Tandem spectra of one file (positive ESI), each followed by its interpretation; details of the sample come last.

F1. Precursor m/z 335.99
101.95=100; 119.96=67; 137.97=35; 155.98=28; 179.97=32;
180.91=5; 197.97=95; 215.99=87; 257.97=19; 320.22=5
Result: Reads as inorganic or metal-containing ion. RT = 3.6 min

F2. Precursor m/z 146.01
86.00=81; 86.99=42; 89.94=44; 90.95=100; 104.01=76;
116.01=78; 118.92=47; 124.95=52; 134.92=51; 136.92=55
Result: Reads as inorganic or metal-containing ion. This scan alone may not settle the call. RT = 3.0 min

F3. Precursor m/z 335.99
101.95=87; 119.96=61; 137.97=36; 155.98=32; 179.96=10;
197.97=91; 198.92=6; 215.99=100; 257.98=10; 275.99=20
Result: Reads as inorganic or metal-containing ion. RT = 3.2 min

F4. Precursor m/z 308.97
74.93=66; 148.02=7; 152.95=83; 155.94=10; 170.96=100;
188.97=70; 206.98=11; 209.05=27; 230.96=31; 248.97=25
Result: Reads as inorganic or metal-containing ion. RT = 3.5 min

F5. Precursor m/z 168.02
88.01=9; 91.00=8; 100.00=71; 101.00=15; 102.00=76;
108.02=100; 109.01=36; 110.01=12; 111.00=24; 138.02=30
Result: Probably not a sample metabolite as such: magnesium adduct ion, MgC5H8N2OS+. RT = 3.5 min

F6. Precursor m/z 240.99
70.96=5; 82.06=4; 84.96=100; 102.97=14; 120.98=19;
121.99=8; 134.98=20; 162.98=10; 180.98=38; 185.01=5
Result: Reads as inorganic or metal-containing ion. RT = 3.2 min

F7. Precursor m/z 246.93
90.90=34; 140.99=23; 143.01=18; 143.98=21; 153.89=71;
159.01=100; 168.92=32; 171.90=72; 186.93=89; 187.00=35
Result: Reads as inorganic or metal-containing ion. This scan alone may not settle the call. RT = 3.5 min

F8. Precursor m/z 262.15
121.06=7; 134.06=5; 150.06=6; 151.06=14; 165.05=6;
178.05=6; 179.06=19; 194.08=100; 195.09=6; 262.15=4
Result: [M+H]+ of C15H19NO3; best candidate, uncertain: Zinnimidine, COc1c(C)c(OCC=C(C)C)cc2c1CN=C2O. Class: Isoindoles and derivatives. RT = 3.6 min.
Structure candidates for C15H19NO3 [M+H]+, most likely first: Zinnimidine, COc1c(C)c(OCC=C(C)C)cc2c1CN=C2O 51%; other 49%

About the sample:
MS platform: Maxis II HD Bruker q-TOF
Preparation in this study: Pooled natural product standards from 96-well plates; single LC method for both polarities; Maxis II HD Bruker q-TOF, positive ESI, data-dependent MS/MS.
Run type: standard
Dataset: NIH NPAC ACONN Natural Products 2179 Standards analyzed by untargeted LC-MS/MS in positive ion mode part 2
